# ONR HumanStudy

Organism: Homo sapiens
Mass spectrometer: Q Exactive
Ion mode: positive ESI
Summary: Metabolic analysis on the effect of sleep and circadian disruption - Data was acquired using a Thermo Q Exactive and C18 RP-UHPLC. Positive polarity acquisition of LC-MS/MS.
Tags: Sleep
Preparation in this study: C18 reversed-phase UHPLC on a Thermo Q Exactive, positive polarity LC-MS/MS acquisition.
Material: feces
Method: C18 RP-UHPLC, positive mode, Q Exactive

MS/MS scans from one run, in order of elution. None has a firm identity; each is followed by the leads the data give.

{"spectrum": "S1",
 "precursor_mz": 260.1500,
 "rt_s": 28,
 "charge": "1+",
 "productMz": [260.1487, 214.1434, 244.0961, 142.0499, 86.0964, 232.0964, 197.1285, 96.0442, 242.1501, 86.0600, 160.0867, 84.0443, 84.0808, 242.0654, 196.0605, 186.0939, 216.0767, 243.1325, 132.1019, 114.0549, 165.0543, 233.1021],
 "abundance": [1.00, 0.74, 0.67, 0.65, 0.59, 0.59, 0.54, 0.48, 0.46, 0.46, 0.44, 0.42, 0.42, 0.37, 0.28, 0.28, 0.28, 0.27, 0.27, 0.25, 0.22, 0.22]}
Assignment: Best ion formula, uncertain: C12H22NO5+.
Assigned peaks: 84.0443 = C4H6NO+ | 84.0808 = C5H10N+ | 86.0600 = C4H8NO+ | 86.0964 = C5H12N+ | 96.0442 = C5H6NO+ | 114.0549 = C5H8NO2+ | 132.1019 = C6H14NO2+ | 142.0499 = C6H8NO3+ | 165.0543 = C9H9O3+ (loss of C3H13NO2) | 214.1434 = C11H20NO3+ (loss of CH2O2) | 260.1487 = C12H22NO5+ precursor

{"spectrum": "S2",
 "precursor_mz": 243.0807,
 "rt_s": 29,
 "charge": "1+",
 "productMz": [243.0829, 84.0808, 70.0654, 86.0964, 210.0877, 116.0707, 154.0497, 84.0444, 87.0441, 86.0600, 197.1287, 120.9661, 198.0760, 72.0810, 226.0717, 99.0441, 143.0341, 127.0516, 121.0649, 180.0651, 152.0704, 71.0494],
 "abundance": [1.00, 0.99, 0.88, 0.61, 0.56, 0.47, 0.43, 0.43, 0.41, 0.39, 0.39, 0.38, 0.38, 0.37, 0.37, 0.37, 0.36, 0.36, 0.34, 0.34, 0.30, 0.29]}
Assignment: By mass alone: 116.0707 C5H10NO2+, 87.0441 C4H7O2+, 86.0964 C5H12N+, 86.0600 C4H8NO+, 84.0808 C5H10N+, 84.0444 C4H6NO+, 72.0810 C4H10N+, 70.0654 C4H8N+. Possible markers: 86.0964 (leucine or isoleucine immonium), 84.0808 (lysine or pipecolate immonium), 84.0444 (glutamate or glutamine fragment). Formula: undetermined. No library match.

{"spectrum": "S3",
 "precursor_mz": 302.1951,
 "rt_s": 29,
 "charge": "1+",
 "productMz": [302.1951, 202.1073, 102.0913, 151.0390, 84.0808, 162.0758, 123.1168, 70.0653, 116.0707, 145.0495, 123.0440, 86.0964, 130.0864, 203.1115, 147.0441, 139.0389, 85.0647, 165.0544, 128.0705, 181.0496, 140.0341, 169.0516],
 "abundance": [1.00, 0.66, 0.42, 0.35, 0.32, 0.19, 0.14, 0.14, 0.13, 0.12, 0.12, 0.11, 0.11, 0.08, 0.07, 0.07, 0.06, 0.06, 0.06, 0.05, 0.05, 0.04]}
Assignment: Best ion formula, uncertain: C15H28NO5+.
Assigned peaks: 70.0653 = C4H8N+ | 84.0808 = C5H10N+ | 85.0647 = C5H9O+ | 86.0964 = C5H12N+ | 102.0913 = C5H12NO+ | 116.0707 = C5H10NO2+ | 123.0440 = C7H7O2+ | 123.1168 = C9H15+ | 128.0705 = C6H10NO2+ | 130.0864 = C6H12NO2+ | 139.0389 = C7H7O3+ | 140.0341 = C6H6NO3+ | 145.0495 = C6H9O4+ | 147.0441 = C9H7O2+ | 151.0390 = C8H7O3+ | 162.0758 = C6H12NO4+ | 165.0544 = C9H9O3+ | 202.1073 = C9H16NO4+ | 302.1951 = C15H28NO5+ precursor
Ranked candidates for C15H27NO5 [M+H]+: CC1(C)CC(O)CC(C)(C)N1CCOC(=O)CCC(=O)O, p=0.22 | CC1(C)CC(O)CC(C)(C)N1CCOC(=O)CCOC=O, p=0.08 | none of these, p=0.70

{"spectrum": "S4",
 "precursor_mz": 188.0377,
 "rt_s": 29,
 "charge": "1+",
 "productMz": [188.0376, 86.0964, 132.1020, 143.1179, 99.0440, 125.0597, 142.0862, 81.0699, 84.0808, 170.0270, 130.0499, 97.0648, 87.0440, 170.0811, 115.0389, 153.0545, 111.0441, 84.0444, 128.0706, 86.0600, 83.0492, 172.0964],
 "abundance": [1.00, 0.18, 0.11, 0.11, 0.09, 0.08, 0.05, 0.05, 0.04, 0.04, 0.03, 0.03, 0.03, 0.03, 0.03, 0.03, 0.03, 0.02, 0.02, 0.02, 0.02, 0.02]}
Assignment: Losses from the precursor: H2O to 170.0270. By mass alone: 130.0499 C5H8NO3+, 115.0389 C5H7O3+, 87.0440 C4H7O2+, 86.0600 C4H8NO+, 84.0808 C5H10N+, 84.0444 C4H6NO+, 81.0699 C6H9+. Possible markers: 84.0808 (lysine or pipecolate immonium). Formula: undetermined. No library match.

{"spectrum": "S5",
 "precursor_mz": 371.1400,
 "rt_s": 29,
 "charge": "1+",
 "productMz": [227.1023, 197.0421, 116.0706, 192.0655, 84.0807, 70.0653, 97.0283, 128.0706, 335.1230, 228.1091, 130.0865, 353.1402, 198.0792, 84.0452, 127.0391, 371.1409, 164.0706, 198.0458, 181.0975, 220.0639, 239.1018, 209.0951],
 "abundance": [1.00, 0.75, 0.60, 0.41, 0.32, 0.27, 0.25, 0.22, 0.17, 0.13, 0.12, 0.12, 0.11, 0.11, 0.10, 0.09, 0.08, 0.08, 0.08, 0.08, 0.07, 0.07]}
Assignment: By mass alone: 116.0706 C5H10NO2+, 84.0807 C5H10N+, 84.0452 C4H6NO+, 70.0653 C4H8N+. Possible markers: 84.0807 (lysine or pipecolate immonium), 70.0653 (proline immonium). Formula: undetermined. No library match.

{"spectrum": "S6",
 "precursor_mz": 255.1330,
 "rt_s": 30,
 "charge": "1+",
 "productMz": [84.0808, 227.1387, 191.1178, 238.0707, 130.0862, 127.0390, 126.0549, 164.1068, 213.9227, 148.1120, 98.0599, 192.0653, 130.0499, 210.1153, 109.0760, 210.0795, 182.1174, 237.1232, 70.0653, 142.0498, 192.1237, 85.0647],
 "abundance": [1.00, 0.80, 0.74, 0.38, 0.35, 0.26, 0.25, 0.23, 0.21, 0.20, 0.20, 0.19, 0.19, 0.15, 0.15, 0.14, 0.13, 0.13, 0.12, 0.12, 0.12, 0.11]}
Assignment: Losses from the precursor: H2O to 237.1232, CO to 227.1387, CH2O2 + H2O to 191.1178, C6H10O4 to 109.0760. Tentative formulas, best first: C12H19N2O4+ 0.87. The first would be C12H18N2O4 as [M+H]+. If C12H19N2O4+: assigned ions: 237.1232 C12H17N2O3+, 227.1387 C11H19N2O3+, 192.0653 C10H10NO3+, 191.1178 C11H15N2O+, 182.1174 C10H16NO2+, 164.1068 C10H14NO+, 148.1120 C10H14N+, 142.0498 C6H8NO3+, 130.0862 C6H12NO2+, 130.0499 C5H8NO3+, 127.0390 C6H7O3+, 126.0549 C6H8NO2+, 109.0760 C6H9N2+, 98.0599 C5H8NO+, 85.0647 C5H9O+, 84.0808 C5H10N+, 70.0653 C4H8N+. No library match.

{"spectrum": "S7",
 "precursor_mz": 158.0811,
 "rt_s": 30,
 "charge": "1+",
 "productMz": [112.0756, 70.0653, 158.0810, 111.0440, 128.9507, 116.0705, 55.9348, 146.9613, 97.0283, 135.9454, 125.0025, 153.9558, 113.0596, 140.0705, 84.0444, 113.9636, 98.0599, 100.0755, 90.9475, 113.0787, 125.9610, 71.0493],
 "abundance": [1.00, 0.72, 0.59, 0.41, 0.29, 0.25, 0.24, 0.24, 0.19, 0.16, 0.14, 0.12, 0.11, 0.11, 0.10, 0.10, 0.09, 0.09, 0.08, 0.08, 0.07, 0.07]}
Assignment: [M+H]+ of C7H11NO3; best candidate, uncertain: N-acetylproline, CC(=O)N1CCCC1C(=O)O.
Assigned peaks: 70.0653 = C4H8N+ (loss of C3H4O3) | 71.0493 = C4H7O+ (loss of C3H5NO2) | 84.0444 = C4H6NO+ (loss of C3H6O2) | 97.0283 = C5H5O2+ (loss of C2H7NO) | 98.0599 = C5H8NO+ (loss of C2H4O2) | 100.0755 = C5H10NO+ (loss of C2H2O2) | 111.0440 = C6H7O2+ (loss of CH5NO) | 112.0756 = C6H10NO+ (loss of CH2O2) | 113.0596 = C6H9O2+ (loss of CH3NO) | 116.0705 = C5H10NO2+ (loss of C2H2O) | 140.0705 = C7H10NO2+ (loss of H2O) | 158.0810 = C7H12NO3+ precursor
Ranked candidates for C7H11NO3 [M+H]+: N-acetylproline, CC(=O)N1CCCC1C(=O)O, p=0.69 | none of these, p=0.31

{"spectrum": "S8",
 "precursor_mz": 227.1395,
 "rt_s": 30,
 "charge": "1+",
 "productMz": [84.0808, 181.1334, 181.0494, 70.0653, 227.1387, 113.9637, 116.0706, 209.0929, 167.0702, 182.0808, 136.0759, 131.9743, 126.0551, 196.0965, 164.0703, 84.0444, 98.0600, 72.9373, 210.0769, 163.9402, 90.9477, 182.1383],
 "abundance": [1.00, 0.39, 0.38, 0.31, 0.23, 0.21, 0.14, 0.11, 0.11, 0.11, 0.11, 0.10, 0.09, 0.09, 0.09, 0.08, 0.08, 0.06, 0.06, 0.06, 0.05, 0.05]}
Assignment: Ion C11H19N2O3+, likely [M+H]+ of C11H18N2O3; structure open. Likely class: Carboxylic acids and derivatives.
Assigned peaks: 70.0653 = C4H8N+ | 84.0444 = C4H6NO+ | 84.0808 = C5H10N+ | 98.0600 = C5H8NO+ | 116.0706 = C5H10NO2+ | 126.0551 = C6H8NO2+ | 136.0759 = C8H10NO+ (loss of C3H9NO2) | 164.0703 = C9H10NO2+ (loss of C2H9NO) | 167.0702 = C9H11O3+ (loss of C2H8N2) | 181.1334 = C10H17N2O+ (loss of CH2O2) | 182.0808 = C9H12NO3+ (loss of C2H7N) | 196.0965 = C10H14NO3+ (loss of CH5N) | 227.1387 = C11H19N2O3+ precursor

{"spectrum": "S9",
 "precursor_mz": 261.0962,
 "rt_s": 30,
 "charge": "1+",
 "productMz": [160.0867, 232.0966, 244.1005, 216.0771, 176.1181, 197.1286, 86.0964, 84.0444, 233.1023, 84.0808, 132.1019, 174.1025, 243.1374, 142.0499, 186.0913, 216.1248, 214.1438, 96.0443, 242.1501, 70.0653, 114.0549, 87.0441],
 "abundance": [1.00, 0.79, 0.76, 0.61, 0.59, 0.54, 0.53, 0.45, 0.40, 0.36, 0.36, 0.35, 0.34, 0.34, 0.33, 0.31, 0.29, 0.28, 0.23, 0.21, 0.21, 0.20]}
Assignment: Losses from the precursor: CO to 233.1023. By mass alone: 142.0499 C6H8NO3+, 114.0549 C5H8NO2+, 87.0441 C4H7O2+, 86.0964 C5H12N+, 84.0808 C5H10N+, 84.0444 C4H6NO+, 70.0653 C4H8N+. Possible markers: 86.0964 (leucine or isoleucine immonium), 84.0808 (lysine or pipecolate immonium), 84.0444 (glutamate or glutamine fragment). Formula: undetermined. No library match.

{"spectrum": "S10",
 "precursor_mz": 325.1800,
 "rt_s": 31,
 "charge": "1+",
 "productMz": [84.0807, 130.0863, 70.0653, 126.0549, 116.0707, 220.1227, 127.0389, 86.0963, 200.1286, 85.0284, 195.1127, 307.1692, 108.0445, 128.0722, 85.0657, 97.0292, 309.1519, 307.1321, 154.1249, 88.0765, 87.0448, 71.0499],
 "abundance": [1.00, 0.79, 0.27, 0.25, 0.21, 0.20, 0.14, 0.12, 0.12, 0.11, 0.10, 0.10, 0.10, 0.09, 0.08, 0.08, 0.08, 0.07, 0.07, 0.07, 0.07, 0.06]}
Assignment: By mass alone: 116.0707 C5H10NO2+, 97.0292 C5H5O2+, 88.0765 C4H10NO+, 87.0448 C4H7O2+, 86.0963 C5H12N+, 85.0657 C5H9O+, 85.0284 C4H5O2+, 84.0807 C5H10N+, 71.0499 C4H7O+, 70.0653 C4H8N+. Possible markers: 84.0807 (lysine or pipecolate immonium), 70.0653 (proline immonium). Tentative formulas, best first: C13H29N2O5S+ 0.46. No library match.

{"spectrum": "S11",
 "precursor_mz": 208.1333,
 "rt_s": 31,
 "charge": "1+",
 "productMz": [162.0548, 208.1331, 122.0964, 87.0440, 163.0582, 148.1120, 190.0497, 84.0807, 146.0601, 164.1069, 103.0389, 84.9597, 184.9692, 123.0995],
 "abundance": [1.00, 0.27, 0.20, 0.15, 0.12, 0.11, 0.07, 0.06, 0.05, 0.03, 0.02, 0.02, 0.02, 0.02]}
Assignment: The ion is C12H18NO2+. A better scan would help confirm this. Much of the strong signal is not assigned to this ion.

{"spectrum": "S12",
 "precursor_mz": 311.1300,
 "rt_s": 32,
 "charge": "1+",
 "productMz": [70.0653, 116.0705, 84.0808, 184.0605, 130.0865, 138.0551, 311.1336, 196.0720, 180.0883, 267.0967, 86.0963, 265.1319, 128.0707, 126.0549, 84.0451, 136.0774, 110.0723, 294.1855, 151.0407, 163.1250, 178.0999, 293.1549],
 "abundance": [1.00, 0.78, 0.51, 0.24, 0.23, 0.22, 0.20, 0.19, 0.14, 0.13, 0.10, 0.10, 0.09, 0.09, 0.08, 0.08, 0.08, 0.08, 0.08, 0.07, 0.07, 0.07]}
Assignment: By mass alone: 86.0963 C5H12N+, 84.0808 C5H10N+, 84.0451 C4H6NO+, 70.0653 C4H8N+. Possible markers: 84.0808 (lysine or pipecolate immonium), 70.0653 (proline immonium). Formula: undetermined. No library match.

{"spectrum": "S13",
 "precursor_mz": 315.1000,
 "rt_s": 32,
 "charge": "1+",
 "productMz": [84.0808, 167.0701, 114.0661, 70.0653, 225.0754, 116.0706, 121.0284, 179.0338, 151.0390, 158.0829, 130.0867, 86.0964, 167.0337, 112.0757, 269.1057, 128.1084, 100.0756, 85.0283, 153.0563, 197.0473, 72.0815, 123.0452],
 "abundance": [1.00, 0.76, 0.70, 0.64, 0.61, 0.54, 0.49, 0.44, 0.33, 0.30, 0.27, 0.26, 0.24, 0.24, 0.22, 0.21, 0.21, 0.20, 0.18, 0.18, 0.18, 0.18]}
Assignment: By mass alone: 123.0452 C7H7O2+, 116.0706 C5H10NO2+, 86.0964 C5H12N+, 85.0283 C4H5O2+, 84.0808 C5H10N+, 72.0815 C4H10N+, 70.0653 C4H8N+. Possible markers: 86.0964 (leucine or isoleucine immonium), 84.0808 (lysine or pipecolate immonium), 70.0653 (proline immonium). Formula: undetermined. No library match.

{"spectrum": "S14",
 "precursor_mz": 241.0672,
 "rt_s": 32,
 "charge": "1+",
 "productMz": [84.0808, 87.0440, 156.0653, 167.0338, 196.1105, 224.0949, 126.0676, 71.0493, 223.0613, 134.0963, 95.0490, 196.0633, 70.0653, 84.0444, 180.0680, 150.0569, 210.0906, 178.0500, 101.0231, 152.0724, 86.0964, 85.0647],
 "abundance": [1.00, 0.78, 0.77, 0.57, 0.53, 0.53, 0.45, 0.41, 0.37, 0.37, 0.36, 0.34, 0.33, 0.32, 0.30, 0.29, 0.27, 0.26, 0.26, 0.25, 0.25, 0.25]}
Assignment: By mass alone: 101.0231 C4H5O3+, 87.0440 C4H7O2+. Formula: undetermined. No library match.

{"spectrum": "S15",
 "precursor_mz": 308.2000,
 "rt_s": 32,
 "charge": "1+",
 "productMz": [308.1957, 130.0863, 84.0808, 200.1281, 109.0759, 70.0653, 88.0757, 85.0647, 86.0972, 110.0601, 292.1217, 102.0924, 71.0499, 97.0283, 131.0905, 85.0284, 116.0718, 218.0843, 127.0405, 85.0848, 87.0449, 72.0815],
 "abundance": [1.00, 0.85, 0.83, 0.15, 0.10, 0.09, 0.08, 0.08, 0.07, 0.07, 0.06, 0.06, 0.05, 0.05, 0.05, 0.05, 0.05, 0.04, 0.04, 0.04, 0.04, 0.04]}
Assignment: By mass alone: 102.0924 C5H12NO+, 88.0757 C4H10NO+, 86.0972 C5H12N+, 85.0284 C4H5O2+, 84.0808 C5H10N+, 71.0499 C4H7O+, 70.0653 C4H8N+. Possible markers: 84.0808 (lysine or pipecolate immonium). Formula: undetermined. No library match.

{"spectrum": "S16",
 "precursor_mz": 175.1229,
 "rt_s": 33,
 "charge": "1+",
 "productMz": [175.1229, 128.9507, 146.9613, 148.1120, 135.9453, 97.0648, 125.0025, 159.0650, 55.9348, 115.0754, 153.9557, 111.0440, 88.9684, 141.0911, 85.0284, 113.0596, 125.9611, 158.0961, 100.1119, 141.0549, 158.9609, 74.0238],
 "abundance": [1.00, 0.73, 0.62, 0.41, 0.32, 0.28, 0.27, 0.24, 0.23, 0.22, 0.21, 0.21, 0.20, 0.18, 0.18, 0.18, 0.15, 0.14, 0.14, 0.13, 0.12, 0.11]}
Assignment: The ion is C11H15N2+. Possibly formed in the source. Much of the strong signal is not assigned to this ion.

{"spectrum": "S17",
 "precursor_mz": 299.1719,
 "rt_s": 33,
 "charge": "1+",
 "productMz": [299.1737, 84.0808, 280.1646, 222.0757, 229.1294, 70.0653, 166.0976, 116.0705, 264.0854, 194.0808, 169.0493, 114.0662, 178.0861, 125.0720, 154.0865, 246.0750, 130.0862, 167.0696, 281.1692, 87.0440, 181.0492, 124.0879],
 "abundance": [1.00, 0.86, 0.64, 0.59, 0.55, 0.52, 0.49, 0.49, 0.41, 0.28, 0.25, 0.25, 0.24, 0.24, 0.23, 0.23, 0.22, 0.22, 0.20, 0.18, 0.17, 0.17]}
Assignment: By mass alone: 125.0720 C6H9N2O+, 116.0705 C5H10NO2+, 87.0440 C4H7O2+, 84.0808 C5H10N+, 70.0653 C4H8N+. Possible markers: 84.0808 (lysine or pipecolate immonium), 70.0653 (proline immonium). Formula: undetermined. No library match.

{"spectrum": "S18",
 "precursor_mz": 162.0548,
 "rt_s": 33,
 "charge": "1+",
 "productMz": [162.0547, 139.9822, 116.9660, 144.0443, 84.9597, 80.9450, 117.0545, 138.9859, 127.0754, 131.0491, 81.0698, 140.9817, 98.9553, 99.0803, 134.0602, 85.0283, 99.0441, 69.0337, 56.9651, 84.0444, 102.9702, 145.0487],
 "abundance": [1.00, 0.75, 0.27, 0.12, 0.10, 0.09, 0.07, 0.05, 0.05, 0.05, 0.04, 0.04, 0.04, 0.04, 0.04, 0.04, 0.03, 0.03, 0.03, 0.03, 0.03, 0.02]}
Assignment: Best ion formula, uncertain: C9H8NO2+. Possibly formed in the source.

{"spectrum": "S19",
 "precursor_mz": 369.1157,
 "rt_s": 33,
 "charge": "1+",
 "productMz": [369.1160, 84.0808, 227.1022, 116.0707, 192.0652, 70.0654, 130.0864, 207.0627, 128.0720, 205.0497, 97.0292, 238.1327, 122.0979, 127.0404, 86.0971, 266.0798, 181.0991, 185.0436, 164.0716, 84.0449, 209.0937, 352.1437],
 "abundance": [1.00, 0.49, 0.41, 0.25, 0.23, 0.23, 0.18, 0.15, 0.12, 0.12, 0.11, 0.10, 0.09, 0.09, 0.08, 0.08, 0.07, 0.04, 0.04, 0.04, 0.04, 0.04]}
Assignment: Losses from the precursor: C6H10O5 to 207.0627. By mass alone: 116.0707 C5H10NO2+, 97.0292 C5H5O2+, 86.0971 C5H12N+, 84.0808 C5H10N+, 84.0449 C4H6NO+, 70.0654 C4H8N+. Possible markers: 86.0971 (leucine or isoleucine immonium), 84.0808 (lysine or pipecolate immonium), 70.0654 (proline immonium). Formula: undetermined. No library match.

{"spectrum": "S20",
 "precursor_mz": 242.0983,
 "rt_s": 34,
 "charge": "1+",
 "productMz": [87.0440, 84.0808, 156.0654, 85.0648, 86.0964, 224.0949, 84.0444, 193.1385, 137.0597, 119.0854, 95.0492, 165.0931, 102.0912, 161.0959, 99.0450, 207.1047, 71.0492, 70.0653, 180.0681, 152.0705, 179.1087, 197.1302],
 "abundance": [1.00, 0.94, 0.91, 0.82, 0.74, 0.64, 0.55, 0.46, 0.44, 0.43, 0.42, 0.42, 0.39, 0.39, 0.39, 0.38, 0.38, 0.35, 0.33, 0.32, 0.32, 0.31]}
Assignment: By mass alone: 99.0450 C5H7O2+, 87.0440 C4H7O2+, 86.0964 C5H12N+, 84.0808 C5H10N+, 84.0444 C4H6NO+, 70.0653 C4H8N+. Possible markers: 86.0964 (leucine or isoleucine immonium), 84.0808 (lysine or pipecolate immonium), 84.0444 (glutamate or glutamine fragment). Formula: undetermined. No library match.

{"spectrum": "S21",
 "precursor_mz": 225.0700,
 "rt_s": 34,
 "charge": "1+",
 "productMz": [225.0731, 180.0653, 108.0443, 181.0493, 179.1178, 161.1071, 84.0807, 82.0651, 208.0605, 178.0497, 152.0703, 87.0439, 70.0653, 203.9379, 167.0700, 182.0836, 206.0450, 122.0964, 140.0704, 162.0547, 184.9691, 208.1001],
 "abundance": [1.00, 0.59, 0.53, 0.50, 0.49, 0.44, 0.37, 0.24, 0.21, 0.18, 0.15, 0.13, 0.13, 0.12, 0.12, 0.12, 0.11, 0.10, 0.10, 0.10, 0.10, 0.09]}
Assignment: By mass alone: 161.1071 C10H13N2+, 122.0964 C8H12N+, 87.0439 C4H7O2+, 84.0807 C5H10N+, 82.0651 C5H8N+, 70.0653 C4H8N+. Possible markers: 84.0807 (lysine or pipecolate immonium), 70.0653 (proline immonium). Formula: undetermined. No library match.

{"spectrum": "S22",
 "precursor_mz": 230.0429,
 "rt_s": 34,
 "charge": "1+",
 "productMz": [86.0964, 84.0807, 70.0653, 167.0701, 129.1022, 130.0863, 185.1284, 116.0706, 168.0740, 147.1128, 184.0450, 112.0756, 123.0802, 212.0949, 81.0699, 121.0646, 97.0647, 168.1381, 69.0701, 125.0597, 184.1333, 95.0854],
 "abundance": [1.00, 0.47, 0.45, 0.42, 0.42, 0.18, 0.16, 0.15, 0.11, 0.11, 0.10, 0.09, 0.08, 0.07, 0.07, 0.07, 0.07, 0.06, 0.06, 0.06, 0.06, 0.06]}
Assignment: The ion is C10H9NNaO4+. Another ion of the same compound would help confirm this. Much of the strong signal is not assigned to this ion.
